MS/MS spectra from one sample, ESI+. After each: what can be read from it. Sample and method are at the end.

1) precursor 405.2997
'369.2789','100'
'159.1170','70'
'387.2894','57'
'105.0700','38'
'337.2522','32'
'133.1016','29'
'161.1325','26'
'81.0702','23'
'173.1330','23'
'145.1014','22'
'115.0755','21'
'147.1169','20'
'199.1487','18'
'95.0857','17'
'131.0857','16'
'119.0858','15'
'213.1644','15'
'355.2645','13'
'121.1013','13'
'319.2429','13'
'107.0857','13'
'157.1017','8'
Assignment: [M+H]+ of C25H40O4; probably COC(=O)CCC(C)C1CCC2C3CC(=O)C4CC(O)CCC4(C)C3CCC12C or a near isomer. Class: Steroids and steroid derivatives. Estimated probability 0.84. Observed at 330 s.
Peak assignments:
- m/z 81.0702 C6H9+
- m/z 95.0857 C7H11+
- m/z 105.0700 C8H9+
- m/z 107.0857 C8H11+
- m/z 115.0755 C6H11O2+
- m/z 119.0858 C9H11+
- m/z 121.1013 C9H13+
- m/z 131.0857 C10H11+
- m/z 133.1016 C10H13+
- m/z 145.1014 C11H13+
- m/z 147.1169 C11H15+
- m/z 157.1017 C12H13+
- m/z 159.1170 C12H15+
- m/z 161.1325 C12H17+
- m/z 173.1330 C13H17+
- m/z 199.1487 C15H19+
- m/z 213.1644 C16H21+
- m/z 319.2429 C24H31+ (CH10O4 lost)
- m/z 337.2522 C24H33O+ (CH8O3 lost)
- m/z 355.2645 C24H35O2+ (CH6O2 lost)
- m/z 369.2789 C25H37O2+ (2 H2O lost)
- m/z 387.2894 C25H39O3+ (H2O lost)
Chance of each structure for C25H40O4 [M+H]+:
- 24% COC(=O)CCC(C)C1CCC2C3C(=O)CC4CC(O)CCC4(C)C3CCC12C
- 8% COC(=O)CCC(C)C1CCC2C3CC(=O)C4CC(O)CCC4(C)C3CCC12C
- 68% none of these

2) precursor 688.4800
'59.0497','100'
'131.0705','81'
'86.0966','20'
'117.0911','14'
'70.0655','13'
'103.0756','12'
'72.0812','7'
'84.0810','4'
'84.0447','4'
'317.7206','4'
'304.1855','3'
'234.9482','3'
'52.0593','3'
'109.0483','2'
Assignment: Formula candidates: C40H66NO8+, score 0.38. By mass alone: 131.0705 C6H11O3+, 117.0911 C6H13O2+, 103.0756 C5H11O2+, 86.0966 C5H12N+, 72.0812 C4H10N+, 70.0655 C4H8N+, 59.0497 C3H7O+. Possible markers: 86.0966 (leucine or isoleucine immonium). Observed at 333 s.

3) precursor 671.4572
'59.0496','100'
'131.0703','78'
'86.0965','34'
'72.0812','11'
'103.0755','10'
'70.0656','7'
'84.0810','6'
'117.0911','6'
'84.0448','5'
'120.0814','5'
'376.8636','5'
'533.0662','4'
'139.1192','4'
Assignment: By mass alone: 131.0703 C6H11O3+, 117.0911 C6H13O2+, 103.0755 C5H11O2+, 86.0965 C5H12N+, 84.0810 C5H10N+, 84.0448 C4H6NO+, 72.0812 C4H10N+, 70.0656 C4H8N+, 59.0496 C3H7O+. Possible markers: 86.0965 (leucine or isoleucine immonium). Observed at 334 s.

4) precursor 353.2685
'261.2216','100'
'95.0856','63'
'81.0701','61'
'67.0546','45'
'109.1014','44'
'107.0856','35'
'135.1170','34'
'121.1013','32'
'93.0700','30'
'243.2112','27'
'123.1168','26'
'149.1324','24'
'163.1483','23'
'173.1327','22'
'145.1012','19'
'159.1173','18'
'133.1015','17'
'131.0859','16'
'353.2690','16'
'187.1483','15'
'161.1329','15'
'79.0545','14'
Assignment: A weak lead: MG 18:3, C21H36O4, [M+H]+. Estimated probability 0.57. Observed at 336 s.
Peak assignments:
- m/z 67.0546 C5H7+
- m/z 79.0545 C6H7+
- m/z 81.0701 C6H9+
- m/z 93.0700 C7H9+
- m/z 95.0856 C7H11+
- m/z 107.0856 C8H11+
- m/z 109.1014 C8H13+
- m/z 121.1013 C9H13+
- m/z 123.1168 C9H15+
- m/z 131.0859 C10H11+
- m/z 133.1015 C10H13+
- m/z 135.1170 C10H15+
- m/z 145.1012 C11H13+
- m/z 149.1324 C11H17+
- m/z 159.1173 C12H15+
- m/z 161.1329 C12H17+
- m/z 163.1483 C12H19+
- m/z 173.1327 C13H17+
- m/z 187.1483 C14H19+
- m/z 243.2112 C18H27+
- m/z 261.2216 C18H29O+ (C3H8O3 lost)
- m/z 353.2690 C21H37O4+ precursor

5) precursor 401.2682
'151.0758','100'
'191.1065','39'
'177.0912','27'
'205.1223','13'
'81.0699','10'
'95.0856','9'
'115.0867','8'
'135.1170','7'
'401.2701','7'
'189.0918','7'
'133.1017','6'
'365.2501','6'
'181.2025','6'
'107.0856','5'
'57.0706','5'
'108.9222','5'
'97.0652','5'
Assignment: Tentatively 11'-carboxy-gamma-tocotrienol, CC(=CCCC1(C)CCc2cc(O)c(C)c(C)c2O1)CCC=C(C)CCC(=O)O or a related isomer (C25H36O4, [M+H]+). Class: Prenol lipids. Estimated probability 0.52. Observed at 337 s.
Peak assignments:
- m/z 57.0706 C4H9+
- m/z 81.0699 C6H9+
- m/z 95.0856 C7H11+
- m/z 97.0652 C6H9O+
- m/z 107.0856 C8H11+
- m/z 133.1017 C10H13+
- m/z 135.1170 C10H15+
- m/z 151.0758 C9H11O2+
- m/z 177.0912 C11H13O2+
- m/z 189.0918 C12H13O2+
- m/z 191.1065 C12H15O2+
- m/z 205.1223 C13H17O2+
- m/z 401.2701 C25H37O4+ precursor
Chance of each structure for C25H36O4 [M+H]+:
- 34% 11'-carboxy-gamma-tocotrienol, CC(=CCCC1(C)CCc2cc(O)c(C)c(C)c2O1)CCC=C(C)CCC(=O)O
- 66% none of these

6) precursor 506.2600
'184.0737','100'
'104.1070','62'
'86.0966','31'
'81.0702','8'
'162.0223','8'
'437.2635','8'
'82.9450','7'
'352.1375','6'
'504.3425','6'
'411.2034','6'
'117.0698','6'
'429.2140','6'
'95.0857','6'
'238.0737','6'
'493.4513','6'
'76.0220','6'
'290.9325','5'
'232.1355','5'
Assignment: By mass alone: 117.0698 C9H9+, 104.1070 C5H14NO+, 95.0857 C7H11+, 86.0966 C5H12N+, 81.0702 C6H9+. Possible markers: 104.1070 (choline). Observed at 338 s.

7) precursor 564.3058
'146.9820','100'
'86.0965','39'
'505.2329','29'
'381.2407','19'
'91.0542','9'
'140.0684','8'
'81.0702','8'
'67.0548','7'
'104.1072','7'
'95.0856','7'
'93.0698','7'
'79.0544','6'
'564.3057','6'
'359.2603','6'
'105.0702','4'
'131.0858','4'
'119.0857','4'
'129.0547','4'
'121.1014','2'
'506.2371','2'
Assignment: Likely the lipid LPC 20:5 (C28H48NO7P, [M+Na]+). Estimated probability 0.81. Observed at 339 s.
Peak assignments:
- m/z 67.0548 C5H7+
- m/z 79.0544 C6H7+
- m/z 81.0702 C6H9+
- m/z 86.0965 C5H12N+
- m/z 91.0542 C7H7+
- m/z 93.0698 C7H9+
- m/z 95.0856 C7H11+
- m/z 104.1072 C5H14NO+
- m/z 105.0702 C8H9+
- m/z 131.0858 C10H11+
- m/z 140.0684 C5H11NNaO2+
- m/z 146.9820 C2H5NaO4P+
- m/z 505.2329 C25H39NaO7P+ (C3H9N lost)
- m/z 564.3057 C28H48NNaO7P+ precursor

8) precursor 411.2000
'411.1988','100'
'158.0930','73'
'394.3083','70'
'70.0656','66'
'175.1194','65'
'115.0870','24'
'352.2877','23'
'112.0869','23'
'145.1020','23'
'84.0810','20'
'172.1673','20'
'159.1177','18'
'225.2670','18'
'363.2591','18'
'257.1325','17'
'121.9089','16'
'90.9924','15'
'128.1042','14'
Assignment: By mass alone: 145.1020 C11H13+, 115.0870 C5H11N2O+, 112.0869 C5H10N3+, 84.0810 C5H10N+, 70.0656 C4H8N+. Possible markers: 84.0810 (lysine or pipecolate immonium), 70.0656 (proline immonium). Observed at 339 s.

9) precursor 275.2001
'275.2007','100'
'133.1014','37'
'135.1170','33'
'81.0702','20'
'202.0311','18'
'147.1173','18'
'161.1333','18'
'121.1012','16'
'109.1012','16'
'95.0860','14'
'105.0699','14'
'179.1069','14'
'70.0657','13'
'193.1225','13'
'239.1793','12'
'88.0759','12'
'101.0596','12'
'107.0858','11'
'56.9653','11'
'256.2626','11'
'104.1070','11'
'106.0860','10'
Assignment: Losses from the precursor: 2 H2O to 239.1793. By mass alone: 161.1333 C12H17+, 147.1173 C11H15+, 135.1170 C10H15+, 133.1014 C10H13+, 121.1012 C9H13+, 109.1012 C8H13+, 107.0858 C8H11+, 105.0699 C8H9+, 101.0596 C5H9O2+, 95.0860 C7H11+, 81.0702 C6H9+, 70.0657 C4H8N+. Possible markers: 70.0657 (proline immonium). Observed at 340 s.

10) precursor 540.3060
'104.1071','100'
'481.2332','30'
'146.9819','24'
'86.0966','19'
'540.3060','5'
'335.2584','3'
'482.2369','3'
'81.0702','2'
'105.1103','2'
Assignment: Ion C26H48NNaO7P+, likely [M+Na]+ of C26H48NO7P; structure open. Class: Glycerophospholipids. Estimated probability 0.98. Observed at 341 s.
Peak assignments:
- m/z 86.0966 C5H12N+
- m/z 104.1071 C5H14NO+
- m/z 146.9819 C2H5NaO4P+
- m/z 481.2332 C23H39NaO7P+ (C3H9N lost)
- m/z 540.3060 C26H48NNaO7P+ precursor

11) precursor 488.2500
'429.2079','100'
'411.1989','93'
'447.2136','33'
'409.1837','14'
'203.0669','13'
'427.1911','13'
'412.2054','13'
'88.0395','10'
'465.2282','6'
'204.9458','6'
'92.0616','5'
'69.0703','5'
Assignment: By mass alone: 88.0395 C3H6NO2+, 69.0703 C5H9+. Observed at 342 s.

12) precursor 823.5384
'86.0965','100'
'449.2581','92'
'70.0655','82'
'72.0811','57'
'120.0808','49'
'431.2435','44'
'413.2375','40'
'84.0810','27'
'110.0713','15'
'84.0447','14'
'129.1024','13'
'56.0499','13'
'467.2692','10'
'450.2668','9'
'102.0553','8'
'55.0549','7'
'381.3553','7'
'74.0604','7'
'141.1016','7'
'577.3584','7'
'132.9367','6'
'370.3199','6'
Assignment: By mass alone: 120.0808 C8H10N+, 110.0713 C5H8N3+, 102.0553 C4H8NO2+, 86.0965 C5H12N+, 84.0810 C5H10N+, 84.0447 C4H6NO+, 74.0604 C3H8NO+, 72.0811 C4H10N+, 70.0655 C4H8N+, 56.0499 C3H6N+, 55.0549 C4H7+. Possible markers: 120.0808 (phenylalanine immonium), 86.0965 (leucine or isoleucine immonium), 84.0810 (lysine or pipecolate immonium). Observed at 343 s.

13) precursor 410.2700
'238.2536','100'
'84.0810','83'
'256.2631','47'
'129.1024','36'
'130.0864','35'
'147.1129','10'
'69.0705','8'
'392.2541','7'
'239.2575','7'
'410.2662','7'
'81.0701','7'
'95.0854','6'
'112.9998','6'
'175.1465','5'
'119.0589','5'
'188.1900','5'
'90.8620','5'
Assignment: Formula candidates: C26H36NO3+, score 0.42. By mass alone: 147.1129 C6H15N2O2+, 130.0864 C6H12NO2+, 95.0854 C7H11+, 84.0810 C5H10N+, 81.0701 C6H9+, 69.0705 C5H9+. Possible markers: 84.0810 (lysine or pipecolate immonium). Observed at 346 s.

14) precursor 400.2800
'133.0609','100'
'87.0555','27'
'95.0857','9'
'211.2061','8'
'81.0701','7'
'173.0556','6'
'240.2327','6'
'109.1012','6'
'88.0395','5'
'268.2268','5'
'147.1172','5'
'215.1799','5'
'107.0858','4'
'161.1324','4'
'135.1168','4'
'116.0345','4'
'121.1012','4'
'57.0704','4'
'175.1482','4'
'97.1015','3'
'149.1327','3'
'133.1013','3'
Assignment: Tentatively CCCCCCCCCCCCCC(=O)NCC(=O)NC(CC(N)=O)C(=O)O or a related isomer (C20H37N3O5, [M+H]+). Class: Carboxylic acids and derivatives. Estimated probability 0.67. Observed at 348 s.
Peak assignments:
- m/z 81.0701 C6H9+
- m/z 87.0555 C3H7N2O+
- m/z 88.0395 C3H6NO2+
- m/z 95.0857 C7H11+
- m/z 107.0858 C8H11+
- m/z 109.1012 C8H13+
- m/z 116.0345 C4H6NO3+
- m/z 121.1012 C9H13+
- m/z 133.0609 C4H9N2O3+
- m/z 135.1168 C10H15+
- m/z 147.1172 C11H15+
- m/z 161.1324 C12H17+
- m/z 173.0556 C6H9N2O4+
- m/z 211.2061 C14H27O+
- m/z 215.1799 C16H23+
- m/z 240.2327 C15H30NO+
- m/z 268.2268 C16H30NO2+
Chance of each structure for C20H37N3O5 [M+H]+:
- 67% CCCCCCCCCCCCCC(=O)NCC(=O)NC(CC(N)=O)C(=O)O
- 33% none of these

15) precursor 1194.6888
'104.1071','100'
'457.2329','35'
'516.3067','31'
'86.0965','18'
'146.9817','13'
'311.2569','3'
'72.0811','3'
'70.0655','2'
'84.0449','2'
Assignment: By mass alone: 104.1071 C5H14NO+, 86.0965 C5H12N+. Possible markers: 104.1071 (choline), 86.0965 (leucine or isoleucine immonium). Observed at 349 s.

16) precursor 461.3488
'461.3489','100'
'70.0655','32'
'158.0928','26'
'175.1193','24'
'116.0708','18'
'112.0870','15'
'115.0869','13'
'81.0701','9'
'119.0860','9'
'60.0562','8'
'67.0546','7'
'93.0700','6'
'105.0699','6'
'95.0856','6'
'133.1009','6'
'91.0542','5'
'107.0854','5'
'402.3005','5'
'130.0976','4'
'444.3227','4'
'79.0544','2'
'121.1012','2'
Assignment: Likely the lipid FA 20:4 amide of arginine (C26H44N4O3, [M+H]+). Estimated probability 0.79. Observed at 350 s.
Peak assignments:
- m/z 67.0546 C5H7+
- m/z 70.0655 C4H8N+
- m/z 79.0544 C6H7+
- m/z 81.0701 C6H9+
- m/z 91.0542 C7H7+
- m/z 93.0700 C7H9+
- m/z 95.0856 C7H11+
- m/z 105.0699 C8H9+
- m/z 107.0854 C8H11+
- m/z 112.0870 C5H10N3+
- m/z 115.0869 C5H11N2O+
- m/z 116.0708 C5H10NO2+
- m/z 119.0860 C9H11+
- m/z 121.1012 C9H13+
- m/z 130.0976 C5H12N3O+
- m/z 133.1009 C10H13+
- m/z 158.0928 C6H12N3O2+
- m/z 175.1193 C6H15N4O2+
- m/z 402.3005 C25H40NO3+ (CH5N3 lost)
- m/z 444.3227 C26H42N3O3+ (NH3 lost)
- m/z 461.3489 C26H45N4O3+ precursor

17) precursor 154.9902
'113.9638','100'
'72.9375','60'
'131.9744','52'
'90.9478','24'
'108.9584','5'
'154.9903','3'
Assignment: Reads as inorganic or metal-containing ion. Estimated probability 0.80. Observed at 352 s.

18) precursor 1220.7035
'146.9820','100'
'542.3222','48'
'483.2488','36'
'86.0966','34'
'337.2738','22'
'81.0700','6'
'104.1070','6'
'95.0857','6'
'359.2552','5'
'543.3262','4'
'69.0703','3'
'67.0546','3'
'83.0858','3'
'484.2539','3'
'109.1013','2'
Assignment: By mass alone: 104.1070 C5H14NO+, 95.0857 C7H11+, 86.0966 C5H12N+, 81.0700 C6H9+. Observed at 355 s.

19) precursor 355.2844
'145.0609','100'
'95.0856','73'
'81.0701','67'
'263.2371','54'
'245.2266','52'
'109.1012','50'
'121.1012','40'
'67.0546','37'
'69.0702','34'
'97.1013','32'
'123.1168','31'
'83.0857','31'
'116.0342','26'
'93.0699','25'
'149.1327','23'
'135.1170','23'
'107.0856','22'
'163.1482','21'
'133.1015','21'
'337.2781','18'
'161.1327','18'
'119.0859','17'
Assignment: The ion is C21H39O4+. Estimated probability 1.00. Observed at 356 s.
Peak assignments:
- m/z 67.0546 C5H7+
- m/z 69.0702 C5H9+
- m/z 81.0701 C6H9+
- m/z 83.0857 C6H11+
- m/z 93.0699 C7H9+
- m/z 95.0856 C7H11+
- m/z 97.1013 C7H13+
- m/z 107.0856 C8H11+
- m/z 109.1012 C8H13+
- m/z 119.0859 C9H11+
- m/z 121.1012 C9H13+
- m/z 123.1168 C9H15+
- m/z 133.1015 C10H13+
- m/z 135.1170 C10H15+
- m/z 149.1327 C11H17+
- m/z 161.1327 C12H17+
- m/z 163.1482 C12H19+
- m/z 245.2266 C18H29+
- m/z 263.2371 C18H31O+ (C3H8O3 lost)

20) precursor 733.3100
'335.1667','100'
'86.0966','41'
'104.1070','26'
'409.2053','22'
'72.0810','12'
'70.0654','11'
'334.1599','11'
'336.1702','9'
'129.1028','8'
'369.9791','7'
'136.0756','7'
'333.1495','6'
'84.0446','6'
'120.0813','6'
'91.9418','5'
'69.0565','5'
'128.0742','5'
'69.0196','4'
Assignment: Losses from the precursor: C12H20O10 to 409.2053. By mass alone: 136.0756 C8H10NO+, 120.0813 C8H10N+, 104.1070 C5H14NO+, 86.0966 C5H12N+, 84.0446 C4H6NO+, 72.0810 C4H10N+, 70.0654 C4H8N+. Possible markers: 104.1070 (choline), 86.0966 (leucine or isoleucine immonium). Observed at 356 s.

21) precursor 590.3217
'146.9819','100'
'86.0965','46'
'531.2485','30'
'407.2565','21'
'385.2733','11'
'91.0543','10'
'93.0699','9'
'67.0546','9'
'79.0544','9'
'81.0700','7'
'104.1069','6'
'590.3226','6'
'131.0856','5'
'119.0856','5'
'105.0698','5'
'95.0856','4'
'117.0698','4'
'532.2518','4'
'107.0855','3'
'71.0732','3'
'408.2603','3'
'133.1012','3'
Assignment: A weak lead: LPC 22:6, C30H50NO7P, [M+Na]+. Estimated probability 0.60. Observed at 357 s.
Peak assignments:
- m/z 67.0546 C5H7+
- m/z 79.0544 C6H7+
- m/z 81.0700 C6H9+
- m/z 86.0965 C5H12N+
- m/z 91.0543 C7H7+
- m/z 93.0699 C7H9+
- m/z 104.1069 C5H14NO+
- m/z 105.0698 C8H9+
- m/z 119.0856 C9H11+
- m/z 131.0856 C10H11+
- m/z 146.9819 C2H5NaO4P+
- m/z 531.2485 C27H41NaO7P+ (C3H9N lost)
- m/z 590.3226 C30H50NNaO7P+ precursor

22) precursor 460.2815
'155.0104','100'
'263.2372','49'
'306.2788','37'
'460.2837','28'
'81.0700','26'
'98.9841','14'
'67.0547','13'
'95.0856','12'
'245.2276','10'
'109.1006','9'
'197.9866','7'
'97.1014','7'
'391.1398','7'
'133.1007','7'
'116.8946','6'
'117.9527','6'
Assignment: Tentative composition C23H43NO6P+. Another ion of the same compound would help confirm this. Estimated probability 0.86. Observed at 357 s.
Peak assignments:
- m/z 67.0547 C5H7+
- m/z 81.0700 C6H9+
- m/z 95.0856 C7H11+
- m/z 97.1014 C7H13+
- m/z 98.9841 H4O4P+
- m/z 109.1006 C8H13+
- m/z 133.1007 C10H13+
- m/z 155.0104 C3H8O5P+
- m/z 245.2276 C18H29+
- m/z 263.2372 C18H31O+
- m/z 306.2788 C20H36NO+
- m/z 460.2837 C23H43NO6P+ precursor

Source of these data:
Organism or sample type: Mus musculus
Instrument: Q Exactive
Method: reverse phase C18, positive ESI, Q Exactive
Extract: methanol-water (1:1)
Material: jejunum
Project: ABX 3D Mouse Plates 1-16
Accession: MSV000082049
